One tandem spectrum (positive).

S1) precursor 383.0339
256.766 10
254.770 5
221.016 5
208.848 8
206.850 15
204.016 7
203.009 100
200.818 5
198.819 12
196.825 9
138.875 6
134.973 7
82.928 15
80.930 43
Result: Likely inorganic or metal-containing ion. Estimated probability 0.80. RT = 16 s

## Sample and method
Species: Homo sapiens
Acquired on: maXis 4G
Preparation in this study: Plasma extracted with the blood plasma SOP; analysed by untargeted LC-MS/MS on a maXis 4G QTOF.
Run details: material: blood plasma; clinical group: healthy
Data set: Nobel twin study blood plasma
